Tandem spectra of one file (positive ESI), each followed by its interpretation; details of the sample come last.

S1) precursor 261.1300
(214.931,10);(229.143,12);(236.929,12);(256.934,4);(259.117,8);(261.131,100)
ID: Best ion formula, uncertain: C10H22NaO6+. Another ion of the same compound would help confirm this. Observed at 2.4 min.

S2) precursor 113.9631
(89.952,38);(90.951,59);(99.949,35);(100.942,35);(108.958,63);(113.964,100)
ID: Likely iron adduct ion: FeC2H4NO+. A better scan would help confirm this. Observed at 2.4 min.

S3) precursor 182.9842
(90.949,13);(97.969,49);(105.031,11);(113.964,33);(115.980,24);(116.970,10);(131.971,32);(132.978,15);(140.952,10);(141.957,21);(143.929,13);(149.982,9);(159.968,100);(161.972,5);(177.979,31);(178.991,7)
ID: Reads as inorganic or metal-containing ion. Observed at 2.6 min.

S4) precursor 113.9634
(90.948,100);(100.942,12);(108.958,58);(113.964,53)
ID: Likely iron adduct ion: FeC2H4NO+. A better scan would help confirm this. Observed at 2.7 min.

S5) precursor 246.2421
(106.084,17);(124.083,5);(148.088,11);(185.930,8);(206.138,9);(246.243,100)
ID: Best ion formula, uncertain: C14H32NO2+. Observed at 3.1 min.

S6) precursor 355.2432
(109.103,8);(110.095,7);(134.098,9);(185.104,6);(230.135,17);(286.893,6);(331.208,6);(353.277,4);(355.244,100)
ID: Best ion formula, uncertain: C18H36NaO5+. Another ion of the same compound would help confirm this. Observed at 3.4 min.

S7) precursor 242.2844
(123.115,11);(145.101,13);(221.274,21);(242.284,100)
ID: Ion formula C16H36N+; adduct and structure open. Observed at 3.8 min.

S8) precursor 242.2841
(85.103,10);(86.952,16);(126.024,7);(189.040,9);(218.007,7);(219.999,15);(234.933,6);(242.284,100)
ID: Ion formula C16H36N+; adduct and structure open. Observed at 3.9 min.

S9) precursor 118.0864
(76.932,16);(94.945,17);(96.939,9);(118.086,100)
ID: Ion formula C5H12NO2+; adduct and structure open. Observed at 4.0 min.

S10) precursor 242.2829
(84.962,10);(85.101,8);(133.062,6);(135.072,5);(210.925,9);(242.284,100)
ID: Best ion formula, uncertain: C16H36N+. A better scan would help confirm this. Observed at 4.4 min.

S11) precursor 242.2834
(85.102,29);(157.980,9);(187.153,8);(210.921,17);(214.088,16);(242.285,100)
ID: Best ion formula, uncertain: C16H36N+. A better scan would help confirm this. Observed at 4.4 min.

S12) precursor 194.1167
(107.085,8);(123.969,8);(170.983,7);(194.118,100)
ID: Best ion formula, uncertain: C11H16NO2+. A better scan would help confirm this. Observed at 4.5 min.

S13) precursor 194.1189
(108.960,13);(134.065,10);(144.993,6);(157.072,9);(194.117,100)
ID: Best ion formula, uncertain: C11H16NO2+. A better scan would help confirm this. Observed at 5.1 min.

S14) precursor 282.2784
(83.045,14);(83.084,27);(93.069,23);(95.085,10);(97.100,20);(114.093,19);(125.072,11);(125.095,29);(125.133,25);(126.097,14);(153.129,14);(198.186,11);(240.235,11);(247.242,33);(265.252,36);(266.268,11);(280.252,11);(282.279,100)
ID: Ion C18H36NO+, likely [M+H]+ of C18H35NO; structure open. Observed at 5.9 min.

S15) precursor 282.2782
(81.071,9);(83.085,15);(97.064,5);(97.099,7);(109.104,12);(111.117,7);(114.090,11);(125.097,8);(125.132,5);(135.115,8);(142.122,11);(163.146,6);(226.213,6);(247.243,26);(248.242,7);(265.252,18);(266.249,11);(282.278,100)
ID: Tentatively the lipid FA 18:1 amide (C18H35NO, [M+H]+). Observed at 5.9 min.

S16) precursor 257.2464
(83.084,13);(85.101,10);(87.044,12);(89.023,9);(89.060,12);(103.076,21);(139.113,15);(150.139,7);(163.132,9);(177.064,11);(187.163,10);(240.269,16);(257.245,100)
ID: Ion formula C16H33O2+; adduct and structure open. A better scan would help confirm this. Observed at 6.5 min.

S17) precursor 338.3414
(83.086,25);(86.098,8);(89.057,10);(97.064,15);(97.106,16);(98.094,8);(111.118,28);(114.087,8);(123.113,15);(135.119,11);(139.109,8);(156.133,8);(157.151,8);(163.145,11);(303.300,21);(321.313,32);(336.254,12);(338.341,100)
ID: Probably FA 22:1 amide, C22H43NO, as [M+H]+. Observed at 7.4 min.

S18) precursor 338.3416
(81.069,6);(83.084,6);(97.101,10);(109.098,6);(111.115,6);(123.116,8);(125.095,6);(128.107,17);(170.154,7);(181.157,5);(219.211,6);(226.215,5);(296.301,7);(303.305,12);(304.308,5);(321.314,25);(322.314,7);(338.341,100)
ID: Probably FA 22:1 amide, C22H43NO, as [M+H]+. Observed at 7.4 min.
Peak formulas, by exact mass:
- 81.069: C6H9+
- 97.101: C7H13+
- 123.116: C9H15+
- 125.095: C8H13O+
- 128.107: C7H14NO+
- 170.154: C10H20NO+ (C12H24 lost)
- 226.215: C14H28NO+ (C8H16 lost)
- 303.305: C22H39+ (H2O + NH3 lost)
- 321.314: C22H41O+ (NH3 lost)
- 338.341: C22H44NO+ precursor

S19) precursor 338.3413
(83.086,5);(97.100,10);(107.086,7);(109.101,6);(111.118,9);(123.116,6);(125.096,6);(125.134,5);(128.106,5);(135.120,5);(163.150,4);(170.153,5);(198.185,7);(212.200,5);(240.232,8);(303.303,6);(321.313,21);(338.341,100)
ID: Tentatively the lipid FA 22:1 amide (C22H43NO, [M+H]+). Observed at 7.4 min.
Peak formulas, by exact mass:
- 83.086: C6H11+
- 107.086: C8H11+
- 109.101: C8H13+
- 111.118: C8H15+
- 123.116: C9H15+
- 125.096: C8H13O+
- 128.106: C7H14NO+
- 170.153: C10H20NO+ (C12H24 lost)
- 198.185: C12H24NO+ (C10H20 lost)
- 212.200: C13H26NO+ (C9H18 lost)
- 240.232: C15H30NO+ (C7H14 lost)
- 303.303: C22H39+ (H2O + NH3 lost)
- 321.313: C22H41O+ (NH3 lost)
- 338.341: C22H44NO+ precursor

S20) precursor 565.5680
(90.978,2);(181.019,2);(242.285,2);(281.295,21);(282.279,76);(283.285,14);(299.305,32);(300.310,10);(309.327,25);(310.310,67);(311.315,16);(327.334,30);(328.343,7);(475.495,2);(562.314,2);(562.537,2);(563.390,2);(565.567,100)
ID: Likely N-[2-(hexadecanoylamino)ethyl]octadecanamide, CCCCCCCCCCCCCCCCCC(=O)NCCNC(=O)CCCCCCCCCCCCCCC or a close isomer (C36H72N2O2, [M+H]+). Observed at 7.7 min.
Peak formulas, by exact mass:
- 281.295: C18H37N2+
- 282.279: C18H36NO+
- 299.305: C18H39N2O+
- 309.327: C20H41N2+
- 310.310: C20H40NO+
- 565.567: C36H73N2O2+ precursor
Possible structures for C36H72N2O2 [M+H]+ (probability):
- N-[2-(hexadecanoylamino)ethyl]octadecanamide, CCCCCCCCCCCCCCCCCC(=O)NCCNC(=O)CCCCCCCCCCCCCCC (72%)
- not listed (28%)

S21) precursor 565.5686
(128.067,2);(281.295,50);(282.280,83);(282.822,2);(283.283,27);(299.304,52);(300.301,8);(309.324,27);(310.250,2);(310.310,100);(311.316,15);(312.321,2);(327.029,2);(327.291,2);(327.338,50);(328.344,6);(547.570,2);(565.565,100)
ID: Likely N-[2-(hexadecanoylamino)ethyl]octadecanamide, CCCCCCCCCCCCCCCCCC(=O)NCCNC(=O)CCCCCCCCCCCCCCC or a close isomer (C36H72N2O2, [M+H]+). Class: Fatty Acyls. Observed at 7.7 min.
Peak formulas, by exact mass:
- 281.295: C18H37N2+
- 282.280: C18H36NO+
- 299.304: C18H39N2O+
- 309.324: C20H41N2+
- 310.310: C20H40NO+
- 327.338: C20H43N2O+
- 565.565: C36H73N2O2+ precursor
Possible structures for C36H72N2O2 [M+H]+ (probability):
- N-[2-(hexadecanoylamino)ethyl]octadecanamide, CCCCCCCCCCCCCCCCCC(=O)NCCNC(=O)CCCCCCCCCCCCCCC (73%)
- not listed (27%)

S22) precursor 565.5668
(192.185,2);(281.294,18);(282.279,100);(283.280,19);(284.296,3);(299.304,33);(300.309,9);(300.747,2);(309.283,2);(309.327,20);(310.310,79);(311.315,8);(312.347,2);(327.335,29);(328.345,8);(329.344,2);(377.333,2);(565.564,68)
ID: Likely N-[2-(hexadecanoylamino)ethyl]octadecanamide, CCCCCCCCCCCCCCCCCC(=O)NCCNC(=O)CCCCCCCCCCCCCCC or a close isomer (C36H72N2O2, [M+H]+). Observed at 7.8 min.
Peak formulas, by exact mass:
- 281.294: C18H37N2+
- 282.279: C18H36NO+
- 299.304: C18H39N2O+
- 309.327: C20H41N2+
- 310.310: C20H40NO+
- 327.335: C20H43N2O+
Possible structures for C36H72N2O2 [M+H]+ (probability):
- N-[2-(hexadecanoylamino)ethyl]octadecanamide, CCCCCCCCCCCCCCCCCC(=O)NCCNC(=O)CCCCCCCCCCCCCCC (72%)
- not listed (28%)

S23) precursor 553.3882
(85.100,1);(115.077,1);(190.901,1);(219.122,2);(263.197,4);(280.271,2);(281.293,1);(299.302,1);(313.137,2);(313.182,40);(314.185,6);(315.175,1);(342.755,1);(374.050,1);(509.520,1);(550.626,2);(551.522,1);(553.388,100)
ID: Best ion formula, uncertain: C30H58NaO5S+. Observed at 8.0 min.
Peak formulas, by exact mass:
- 263.197: C15H28NaO2+
- 553.388: C30H58NaO5S+ precursor
Possible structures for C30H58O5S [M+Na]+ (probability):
- Didodecyl 3,3'-sulphinylbispropionate, CCCCCCCCCCCCOC(=O)CC[S+]([O-])CCC(=O)OCCCCCCCCCCCC (37%)
- not listed (63%)

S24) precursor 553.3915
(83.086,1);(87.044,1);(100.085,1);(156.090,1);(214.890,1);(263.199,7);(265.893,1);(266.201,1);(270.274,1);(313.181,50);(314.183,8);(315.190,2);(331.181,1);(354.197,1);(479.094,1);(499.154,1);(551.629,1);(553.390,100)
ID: Best ion formula, uncertain: C30H58NaO5S+. Observed at 8.1 min.
Possible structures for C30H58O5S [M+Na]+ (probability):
- Didodecyl 3,3'-sulphinylbispropionate, CCCCCCCCCCCCOC(=O)CC[S+]([O-])CCC(=O)OCCCCCCCCCCCC (37%)
- not listed (63%)

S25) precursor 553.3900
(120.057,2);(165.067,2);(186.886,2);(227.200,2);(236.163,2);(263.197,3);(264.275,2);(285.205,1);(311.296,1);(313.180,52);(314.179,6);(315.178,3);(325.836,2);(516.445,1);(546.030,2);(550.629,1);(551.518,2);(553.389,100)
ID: Best ion formula, uncertain: C30H58NaO5S+. Observed at 8.1 min.
Peak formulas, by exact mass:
- 263.197: C15H28NaO2+
- 313.180: C15H30NaO3S+
- 553.389: C30H58NaO5S+ precursor
Possible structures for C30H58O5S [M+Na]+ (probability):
- Didodecyl 3,3'-sulphinylbispropionate, CCCCCCCCCCCCOC(=O)CC[S+]([O-])CCC(=O)OCCCCCCCCCCCC (37%)
- not listed (63%)

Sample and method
MS platform: maXis
Sample metadata: run type: blank; method: RP C18 LC-MS/MS positive, maXis qTOF
Dataset: AMG 500 antibiotics 09222016
